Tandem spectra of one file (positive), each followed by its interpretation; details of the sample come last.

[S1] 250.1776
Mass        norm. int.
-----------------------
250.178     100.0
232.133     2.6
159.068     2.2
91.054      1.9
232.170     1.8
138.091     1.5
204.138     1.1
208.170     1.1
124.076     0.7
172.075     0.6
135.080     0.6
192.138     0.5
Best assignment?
The ion is C13H25NNaO2+. Another ion of the same compound would help confirm this. It comes off at 3.7 min.

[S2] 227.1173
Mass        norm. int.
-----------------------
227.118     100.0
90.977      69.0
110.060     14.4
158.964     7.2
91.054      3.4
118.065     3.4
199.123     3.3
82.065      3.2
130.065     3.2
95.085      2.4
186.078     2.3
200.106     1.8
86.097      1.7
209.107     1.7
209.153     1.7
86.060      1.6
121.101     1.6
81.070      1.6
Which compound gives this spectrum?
Ion formula probably C14H15N2O+. Another ion of the same compound would help confirm this. It comes off at 3.9 min.

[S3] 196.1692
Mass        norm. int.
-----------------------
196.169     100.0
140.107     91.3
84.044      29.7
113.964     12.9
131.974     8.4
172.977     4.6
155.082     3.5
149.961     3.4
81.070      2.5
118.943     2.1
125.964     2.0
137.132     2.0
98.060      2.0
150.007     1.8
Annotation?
Ion C12H22NO+, likely [M+H]+ of C12H21NO; structure open. It comes off at 3.9 min.
Annotated peaks: m/z 84.044 C4H6NO+; m/z 140.107 C8H14NO+; m/z 196.169 C12H22NO+ precursor

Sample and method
Organism or sample type: Homo sapiens
Instrument: Q Exactive
Material: tooth powder
Method: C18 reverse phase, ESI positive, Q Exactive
Clinical group: no disease reported
Extract: methanol-water (1:1)
Project: phase2 1000 teeth
